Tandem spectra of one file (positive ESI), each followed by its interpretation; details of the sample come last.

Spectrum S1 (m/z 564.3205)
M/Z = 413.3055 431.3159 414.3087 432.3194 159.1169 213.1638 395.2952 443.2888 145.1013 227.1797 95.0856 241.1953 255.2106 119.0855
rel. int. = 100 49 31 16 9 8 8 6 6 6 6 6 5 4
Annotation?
C27H50NO9S+; most likely C27H46O9S as [M+NH4]+. No structure assigned. Retention time: 3.8 min.

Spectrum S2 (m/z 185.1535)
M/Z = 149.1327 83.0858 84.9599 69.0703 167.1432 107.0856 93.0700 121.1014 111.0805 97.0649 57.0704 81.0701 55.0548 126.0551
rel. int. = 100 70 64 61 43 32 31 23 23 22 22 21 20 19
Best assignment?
Likely delta-Undecalactone, CCCCCCC1CCCC(=O)O1 or a close isomer (C11H20O2, [M+H]+). Retention time: 3.8 min.
Peak formulas, by exact mass: 55.0548 C4H7+ (loss of C7H14O2); 57.0704 C4H9+ (loss of C7H12O2); 69.0703 C5H9+ (loss of C6H12O2); 81.0701 C6H9+ (loss of C5H12O2); 83.0858 C6H11+ (loss of C5H10O2); 93.0700 C7H9+ (loss of C4H12O2); 97.0649 C6H9O+ (loss of C5H12O); 107.0856 C8H11+ (loss of C3H10O2); 111.0805 C7H11O+ (loss of C4H10O); 121.1014 C9H13+ (loss of C2H8O2); 149.1327 C11H17+ (loss of 2 H2O); 167.1432 C11H19O+ (loss of H2O)
Candidates, with the chance of each: delta-Undecalactone, CCCCCCC1CCCC(=O)O1 as [M+H]+: 0.31; 11-hydroxyundecanoic acid, O=C(O)CCCCCCCCCCO as [M+H-H2O]+: 0.06; CCCCCCC1(C)CCC(=O)O1 as [M+H]+: 0.04; none of these: 0.59

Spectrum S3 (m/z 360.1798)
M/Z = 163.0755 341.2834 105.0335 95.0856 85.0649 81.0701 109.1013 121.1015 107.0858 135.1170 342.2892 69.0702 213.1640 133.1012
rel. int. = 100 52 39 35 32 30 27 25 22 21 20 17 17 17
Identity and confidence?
C20H26NO5+; most likely C20H22O5 as [M+NH4]+. No structure assigned. This scan alone may not settle the call. Retention time: 3.8 min.
Peak formulas, by exact mass: 69.0702 C5H9+; 81.0701 C6H9+; 85.0649 C5H9O+; 95.0856 C7H11+; 105.0335 C7H5O+; 107.0858 C8H11+; 109.1013 C8H13+; 121.1015 C9H13+; 133.1012 C10H13+; 135.1170 C10H15+; 163.0755 C10H11O2+ (loss of C10H15NO3); 213.1640 C16H21+ (loss of C4H5NO5)
Candidates for C20H22O5 [M+NH4]+, with the chance of each: Di(propylene glycol) dibenzoate, CC(COCC(C)OC(=O)c1ccccc1)OC(=O)c1ccccc1: 0.30; 2-(2-benzoyloxypropoxy)propyl benzoate, CC(COC(=O)c1ccccc1)OCC(C)OC(=O)c1ccccc1: 0.13; 2-(1-benzoyloxypropan-2-yloxy)propyl benzoate, CC(COC(=O)c1ccccc1)OC(C)COC(=O)c1ccccc1: 0.06; 3-(3-benzoyloxypropoxy)propyl benzoate, O=C(OCCCOCCCOC(=O)c1ccccc1)c1ccccc1: 0.04; none of these: 0.47

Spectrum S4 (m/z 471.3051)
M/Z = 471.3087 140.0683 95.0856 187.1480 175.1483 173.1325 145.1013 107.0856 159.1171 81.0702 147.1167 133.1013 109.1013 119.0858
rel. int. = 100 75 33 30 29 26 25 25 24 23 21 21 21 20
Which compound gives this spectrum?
Fragments with one fitting formula: 173.1325 C13H17+, 159.1171 C12H15+, 147.1167 C11H15+, 145.1013 C11H13+, 133.1013 C10H13+, 119.0858 C9H11+, 109.1013 C8H13+, 107.0856 C8H11+, 95.0856 C7H11+, 81.0702 C6H9+. No confident formula. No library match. Retention time: 3.8 min.

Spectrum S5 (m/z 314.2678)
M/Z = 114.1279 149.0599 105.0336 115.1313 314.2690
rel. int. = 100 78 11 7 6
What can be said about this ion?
Ion formula probably C18H36NO3+. This scan alone may not settle the call. Retention time: 3.8 min.
Peak formulas, by exact mass: 105.0336 C7H5O+; 314.2690 precursor

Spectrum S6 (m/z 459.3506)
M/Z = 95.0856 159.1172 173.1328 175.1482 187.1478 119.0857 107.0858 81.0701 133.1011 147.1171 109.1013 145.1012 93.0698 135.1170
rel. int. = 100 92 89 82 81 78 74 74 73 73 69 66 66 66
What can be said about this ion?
Fragments with one fitting formula: 173.1328 C13H17+, 159.1172 C12H15+, 147.1171 C11H15+, 145.1012 C11H13+, 135.1170 C10H15+, 133.1011 C10H13+, 119.0857 C9H11+, 109.1013 C8H13+, 107.0858 C8H11+, 95.0856 C7H11+, 93.0698 C7H9+, 81.0701 C6H9+. No confident formula. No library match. Retention time: 3.8 min.

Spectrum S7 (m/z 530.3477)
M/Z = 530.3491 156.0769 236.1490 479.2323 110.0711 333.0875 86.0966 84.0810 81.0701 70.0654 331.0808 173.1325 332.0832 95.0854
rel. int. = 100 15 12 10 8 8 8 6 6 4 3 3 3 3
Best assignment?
Ion formula C31H48NO6+; adduct and structure open. Another ion of the same compound would help confirm this. Retention time: 3.8 min.
Peak formulas, by exact mass: 70.0654 C4H8N+; 81.0701 C6H9+; 84.0810 C5H10N+; 86.0966 C5H12N+; 95.0854 C7H11+; 173.1325 C13H17+; 236.1490 C10H22NO5+; 530.3491 precursor

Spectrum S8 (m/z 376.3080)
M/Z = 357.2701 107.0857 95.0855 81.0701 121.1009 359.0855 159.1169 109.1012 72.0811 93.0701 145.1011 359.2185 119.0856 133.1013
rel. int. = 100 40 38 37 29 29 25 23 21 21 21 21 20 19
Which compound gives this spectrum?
Fragments with one fitting formula: 159.1169 C12H15+, 145.1011 C11H13+, 133.1013 C10H13+, 121.1009 C9H13+, 119.0856 C9H11+, 109.1012 C8H13+, 107.0857 C8H11+, 95.0855 C7H11+, 93.0701 C7H9+, 81.0701 C6H9+, 72.0811 C4H10N+. No confident formula. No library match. Retention time: 3.8 min.

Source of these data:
Organism or sample type: Mus musculus
Acquired on: QExactive
Time: 1 week
Material: feces
Strain: DBA/2J
Study: Mouse Paroxetine administration
